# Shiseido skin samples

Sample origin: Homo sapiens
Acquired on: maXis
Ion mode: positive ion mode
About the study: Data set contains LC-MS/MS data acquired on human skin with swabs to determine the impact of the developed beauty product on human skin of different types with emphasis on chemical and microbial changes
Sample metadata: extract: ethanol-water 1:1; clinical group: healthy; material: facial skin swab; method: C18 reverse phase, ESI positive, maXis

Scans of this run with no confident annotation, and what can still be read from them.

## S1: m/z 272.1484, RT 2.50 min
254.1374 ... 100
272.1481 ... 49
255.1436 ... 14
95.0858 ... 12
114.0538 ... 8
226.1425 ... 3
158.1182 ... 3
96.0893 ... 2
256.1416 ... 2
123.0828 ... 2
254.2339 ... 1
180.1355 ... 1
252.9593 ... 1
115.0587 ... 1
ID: Formula candidates: C11H23NNaO5+ (score 0.10, explains 76%). Neutral losses: H2O to 254.1374.

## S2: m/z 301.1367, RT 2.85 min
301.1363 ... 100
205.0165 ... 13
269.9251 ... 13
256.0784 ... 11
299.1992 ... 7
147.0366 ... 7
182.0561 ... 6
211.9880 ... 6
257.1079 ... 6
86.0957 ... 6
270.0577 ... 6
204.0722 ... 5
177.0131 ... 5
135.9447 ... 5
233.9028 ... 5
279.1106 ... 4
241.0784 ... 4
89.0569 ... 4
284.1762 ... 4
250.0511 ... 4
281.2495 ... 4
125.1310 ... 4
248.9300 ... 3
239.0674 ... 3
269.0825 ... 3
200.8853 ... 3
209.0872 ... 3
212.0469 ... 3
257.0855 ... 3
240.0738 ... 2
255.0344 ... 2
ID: Neutral losses: C2H7N to 256.0784. Small ions: 125.1310 C9H17+, 86.0957 C5H12N+. Often a marker: 86.0957 (leucine or isoleucine immonium); isomers are possible.

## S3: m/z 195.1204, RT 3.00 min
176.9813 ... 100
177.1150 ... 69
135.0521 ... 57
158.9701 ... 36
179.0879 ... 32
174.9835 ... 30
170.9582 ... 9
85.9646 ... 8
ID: Ion formula probably C11H16NO2+. What was isolated is the M+1 isotope of that ion.

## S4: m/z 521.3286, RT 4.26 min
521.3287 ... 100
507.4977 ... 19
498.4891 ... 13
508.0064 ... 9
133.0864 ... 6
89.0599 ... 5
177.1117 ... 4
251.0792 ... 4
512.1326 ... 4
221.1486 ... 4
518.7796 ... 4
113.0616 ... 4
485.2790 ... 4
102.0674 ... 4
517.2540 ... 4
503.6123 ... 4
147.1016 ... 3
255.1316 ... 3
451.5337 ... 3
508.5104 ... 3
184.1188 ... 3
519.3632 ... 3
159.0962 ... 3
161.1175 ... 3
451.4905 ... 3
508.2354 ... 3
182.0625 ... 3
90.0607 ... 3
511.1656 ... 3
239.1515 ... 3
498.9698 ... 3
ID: Small ions: 113.0616 C6H9O2+, 89.0599 C4H9O2+. Often a marker: 89.0599 (polyethylene glycol unit); isomers are possible.

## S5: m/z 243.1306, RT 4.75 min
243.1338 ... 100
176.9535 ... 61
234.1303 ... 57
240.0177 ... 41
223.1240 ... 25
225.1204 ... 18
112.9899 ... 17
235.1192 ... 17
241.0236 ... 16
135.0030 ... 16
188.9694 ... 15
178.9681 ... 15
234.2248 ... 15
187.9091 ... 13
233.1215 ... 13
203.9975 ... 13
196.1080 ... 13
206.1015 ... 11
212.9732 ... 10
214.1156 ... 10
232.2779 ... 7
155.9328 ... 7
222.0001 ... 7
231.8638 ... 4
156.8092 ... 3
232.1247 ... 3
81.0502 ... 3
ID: Neutral losses: H2O to 225.1204, HF to 223.1240.

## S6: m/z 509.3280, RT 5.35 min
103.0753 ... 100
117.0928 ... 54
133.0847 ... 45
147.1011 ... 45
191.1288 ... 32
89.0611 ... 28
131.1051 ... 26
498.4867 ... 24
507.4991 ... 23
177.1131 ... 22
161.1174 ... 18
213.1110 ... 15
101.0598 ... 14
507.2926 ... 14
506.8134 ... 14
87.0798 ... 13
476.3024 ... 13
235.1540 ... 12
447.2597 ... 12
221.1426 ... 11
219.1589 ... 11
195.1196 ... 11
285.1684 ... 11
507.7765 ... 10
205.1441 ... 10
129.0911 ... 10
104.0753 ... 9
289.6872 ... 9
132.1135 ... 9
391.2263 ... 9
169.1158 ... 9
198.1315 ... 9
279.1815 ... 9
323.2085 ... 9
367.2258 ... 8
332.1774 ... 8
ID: Small ions: 132.1135 C5H14N3O+, 117.0928 C6H13O2+, 89.0611 C4H9O2+. Often a marker: 89.0611 (polyethylene glycol unit); isomers are possible.

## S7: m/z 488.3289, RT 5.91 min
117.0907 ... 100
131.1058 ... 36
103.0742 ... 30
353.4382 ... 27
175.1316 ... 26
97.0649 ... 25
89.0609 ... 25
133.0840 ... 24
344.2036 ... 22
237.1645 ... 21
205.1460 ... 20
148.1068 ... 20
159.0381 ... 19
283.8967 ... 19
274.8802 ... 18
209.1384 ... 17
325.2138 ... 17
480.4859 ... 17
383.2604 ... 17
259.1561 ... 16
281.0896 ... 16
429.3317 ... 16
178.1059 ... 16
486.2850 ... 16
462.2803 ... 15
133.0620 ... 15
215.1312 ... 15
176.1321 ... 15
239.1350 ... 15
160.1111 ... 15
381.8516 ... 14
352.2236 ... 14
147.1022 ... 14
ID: Small ions: 148.1068 C5H14N3O2+, 89.0609 C4H9O2+. Often a marker: 89.0609 (polyethylene glycol unit); isomers are possible.

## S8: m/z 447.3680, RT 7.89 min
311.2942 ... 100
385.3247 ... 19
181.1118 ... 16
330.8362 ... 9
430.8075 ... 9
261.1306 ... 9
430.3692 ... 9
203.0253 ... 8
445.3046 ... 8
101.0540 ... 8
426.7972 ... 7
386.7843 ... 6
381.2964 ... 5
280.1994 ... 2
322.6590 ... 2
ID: Ion formula probably C25H51O6+.
Fragment ions: 311.2942: C20H39O2+; 381.2964: C23H41O4+ (loss of C2H10O2)
Ranked candidates for C25H50O6 [M+H]+: 2-[2-hydroxy-3-(2-hydroxyethoxy)propoxy]ethyl octadecanoate, CCCCCCCCCCCCCCCCCC(=O)OCCOCC(O)COCCO: 13%; none of these: 87%

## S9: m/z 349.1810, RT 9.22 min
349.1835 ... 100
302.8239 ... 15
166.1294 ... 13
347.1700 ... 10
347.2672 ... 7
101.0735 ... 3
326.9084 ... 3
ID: Ion formula probably C18H23F2N4O+. This scan alone may not settle the call.
